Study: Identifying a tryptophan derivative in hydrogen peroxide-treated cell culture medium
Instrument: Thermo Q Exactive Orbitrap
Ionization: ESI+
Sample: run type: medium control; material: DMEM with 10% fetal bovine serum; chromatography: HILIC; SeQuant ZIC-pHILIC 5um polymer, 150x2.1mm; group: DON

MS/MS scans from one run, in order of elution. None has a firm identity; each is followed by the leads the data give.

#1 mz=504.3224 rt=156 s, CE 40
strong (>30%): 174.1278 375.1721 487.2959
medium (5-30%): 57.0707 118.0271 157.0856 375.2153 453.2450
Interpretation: Ranked ion formulas (unconfirmed): C31H42N3O3+ (65% of fragment height). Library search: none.

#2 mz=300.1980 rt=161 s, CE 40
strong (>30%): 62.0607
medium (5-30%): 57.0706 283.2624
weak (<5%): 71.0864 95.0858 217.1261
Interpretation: Likely multiply charged ion. Another ion of the same compound would help confirm this. Estimated probability 0.90. The spectrum may be mixed.

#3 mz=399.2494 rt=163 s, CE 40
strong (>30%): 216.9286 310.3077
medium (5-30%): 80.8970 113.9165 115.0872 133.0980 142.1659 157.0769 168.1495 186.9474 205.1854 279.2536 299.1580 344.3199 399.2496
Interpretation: Formula: undetermined. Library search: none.

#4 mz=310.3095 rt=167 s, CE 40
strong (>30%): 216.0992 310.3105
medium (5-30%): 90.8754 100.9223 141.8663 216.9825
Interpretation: Ion formula probably C20H40NO+. Much of the strong signal is not assigned to this ion.

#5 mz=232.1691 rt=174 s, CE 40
strong (>30%): 174.1275 [C12H16N+ loss of C3H6O] 218.8343 232.1696 [precursor]
medium (5-30%): 50.8945 118.0651 [C8H8N+] 132.0807 [C9H10N+] 218.8606
Interpretation: Ion C15H22NO+, likely [M+H]+ of C15H21NO; structure open. Estimated probability 0.85.

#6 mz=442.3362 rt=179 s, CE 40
strong (>30%): 59.0499 [C3H7O+] 117.0910 [C6H13O2+] 217.8776 425.3126 [C21H45O8+ loss of NH3]
medium (5-30%): 60.0200 257.2108 279.2649
Interpretation: Ion formula probably C21H48NO8+. Estimated probability 0.55.

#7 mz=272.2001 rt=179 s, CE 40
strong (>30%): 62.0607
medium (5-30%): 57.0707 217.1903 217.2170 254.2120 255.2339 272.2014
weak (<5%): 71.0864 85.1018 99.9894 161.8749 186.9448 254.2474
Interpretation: Ranked ion formulas (unconfirmed): C18H26NO+ (33% of fragment height). Top candidate: [M+H]+ of C18H25NO. Under C18H26NO+: assigned ions: 85.1018 C6H13+, 71.0864 C5H11+, 62.0607 C2H8NO+, 57.0707 C4H9+. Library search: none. The spectrum may be mixed.

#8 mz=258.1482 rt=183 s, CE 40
strong (>30%): 91.0547 [C7H7+] 119.0495 [C8H7O+] 128.0704 [C6H10NO2+] 213.0908 258.1483 [precursor]
medium (5-30%): 57.0708 [C4H9+] 58.0658 [C3H8N+] 65.0392 [C5H5+] 100.0760 [C5H10NO+] 111.0443 [C6H7O2+] 157.0863 186.9329 240.1967
weak (<5%): 83.0498 [C5H7O+] 146.0815
Interpretation: Ion formula C16H20NO2+; adduct and structure open. Estimated probability 0.94.
Ranked candidates for C16H19NO2 [M+H]+: Medifoxamine, CN(C)CC(Oc1ccccc1)Oc1ccccc1: 0.23; 4-[2-(dimethylamino)-1-(4-hydroxyphenyl)ethyl]phenol, CN(C)CC(c1ccc(O)cc1)c1ccc(O)cc1: 0.08; not listed: 0.69

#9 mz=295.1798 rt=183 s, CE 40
strong (>30%): 174.1278 [C12H16N+] 218.9557
medium (5-30%): 59.0500 [C3H7O+] 157.0771 [C10H9N2+] 279.2516 295.1788 [precursor]
Interpretation: Ion formula probably C19H23N2O+. Estimated probability 0.83.
Ranked candidates for C19H22N2O [M+H]+: N-(1-benzylpiperidin-4-yl)benzamide, O=C(NC1CCN(Cc2ccccc2)CC1)c1ccccc1: 0.11; not listed: 0.89

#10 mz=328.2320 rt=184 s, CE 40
strong (>30%): 62.0607
medium (5-30%): 57.0706 [C4H9+] 73.0653 [C4H9O+] 89.0601 [C4H9O2+] 117.0919 [C6H13O2+] 133.0857 [C6H13O3+] 311.2058 311.2940
weak (<5%): 71.0863 310.3091
Interpretation: Ion formula probably C14H34NO7+. This spectrum alone may not be enough to confirm it. Estimated probability 0.83. The spectrum may be mixed.

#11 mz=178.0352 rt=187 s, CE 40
strong (>30%): 88.0221 [C3H6NS+ loss of C3H6OS]
medium (5-30%): 170.0970 178.0354 [precursor]
weak (<5%): 52.0635 56.0503 [C3H6N+] 133.8484
Interpretation: Ion C6H12NOS2+, likely [M+H]+ of C6H11NOS2; structure open. Estimated probability 0.75.

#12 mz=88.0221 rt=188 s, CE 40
strong (>30%): 70.0657 72.9987 88.0221 [precursor]
medium (5-30%): 56.0502 [C3H6N+ loss of S] 59.9909 [CH2NS+ loss of C2H4]
weak (<5%): 51.9295
Interpretation: Ion formula probably C3H6NS+. Estimated probability 0.54.
Ranked candidates for C3H5NS [M+H]+: Ethyl isothiocyanate, CCN=C=S: 0.07; 2-methyliminoethanethial, CN=CC=S: 0.05; 2-(methylamino)ethynethiol, CNC#CS: 0.03; 1-thionitrosoprop-1-ene, CC=CN=S: 0.03; not listed: 0.82

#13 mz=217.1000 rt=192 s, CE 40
strong (>30%): 86.0065 [C3H4NS+] 86.0971 [C5H12N+] 130.0321 [C5H8NOS+ loss of C4H9NO]
medium (5-30%): 72.0454 [C3H6NO+] 157.0807 [C7H13N2S+ loss of C2H4O2] 217.1004 [precursor]
Interpretation: Ion C9H17N2O2S+, likely [M+H]+ of C9H16N2O2S; structure open. Estimated probability 0.85.
Ranked candidates for C9H16N2O2S [M+H]+: dimorpholin-4-ylmethanethione, S=C(N1CCOCC1)N1CCOCC1: 0.07; (2-methyl-1,3-oxazolidin-3-yl)-morpholin-4-ylmethanethione, CC1OCCN1C(=S)N1CCOCC1: 0.05; not listed: 0.88

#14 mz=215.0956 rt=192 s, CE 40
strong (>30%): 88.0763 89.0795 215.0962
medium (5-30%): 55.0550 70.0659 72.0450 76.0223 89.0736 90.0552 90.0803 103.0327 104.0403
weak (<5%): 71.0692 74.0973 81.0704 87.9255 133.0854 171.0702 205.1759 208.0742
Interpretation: Formula: undetermined. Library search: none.

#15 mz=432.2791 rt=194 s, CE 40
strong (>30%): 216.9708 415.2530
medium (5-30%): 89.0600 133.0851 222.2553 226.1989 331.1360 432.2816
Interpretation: Ion formula C18H42NO10+; adduct and structure open. This scan alone may not settle the call. Much of the strong signal is not assigned to this ion.

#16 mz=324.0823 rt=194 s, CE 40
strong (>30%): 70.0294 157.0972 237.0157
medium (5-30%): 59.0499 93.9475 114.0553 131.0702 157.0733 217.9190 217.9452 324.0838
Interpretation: Formula: undetermined. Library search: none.

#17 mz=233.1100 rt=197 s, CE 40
strong (>30%): 151.0324 [C7H7N2S+ (piece *Nc1nc2ccccc2s1)] 233.1106 [precursor]
medium (5-30%): 55.0549 [C4H7+] 124.0216 [C6H6NS+] 148.1119 [C10H14N+ loss of C3H3NS] 218.8136
weak (<5%): 91.0549 [C7H7+] 97.8601 109.0114 [C6H5S+] 157.0816 186.9358 187.8430
Interpretation: Likely N-Cyclohexyl-1,3-benzothiazol-2-amine, c1ccc2sc(NC3CCCCC3)nc2c1 (C13H16N2S, [M+H]+). Likely class: Benzothiazoles. Estimated probability 0.71.
Ranked candidates for C13H16N2S [M+H]+: N-Cyclohexyl-1,3-benzothiazol-2-amine, c1ccc2sc(NC3CCCCC3)nc2c1: 0.71; not listed: 0.29

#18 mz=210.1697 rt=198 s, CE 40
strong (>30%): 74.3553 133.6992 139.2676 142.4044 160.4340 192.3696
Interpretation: Ion formula probably C9H24NO4+. Another ion of the same compound would help confirm this. Much of the strong signal is not assigned to this ion.

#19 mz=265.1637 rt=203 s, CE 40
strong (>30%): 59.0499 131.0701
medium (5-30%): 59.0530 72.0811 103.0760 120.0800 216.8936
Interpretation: Formula: undetermined. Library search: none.

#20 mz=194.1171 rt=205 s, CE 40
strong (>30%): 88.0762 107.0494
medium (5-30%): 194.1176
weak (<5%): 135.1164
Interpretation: Formula: undetermined. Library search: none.

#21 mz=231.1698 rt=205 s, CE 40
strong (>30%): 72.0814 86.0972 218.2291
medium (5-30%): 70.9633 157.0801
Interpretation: Ion formula probably C11H23N2O3+. Much of the strong signal is not assigned to this ion.

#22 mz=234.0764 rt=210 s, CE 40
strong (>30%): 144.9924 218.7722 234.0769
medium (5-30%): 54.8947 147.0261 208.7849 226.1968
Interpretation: Ion formula probably C7H17NNaO4S+. This scan alone may not settle the call.
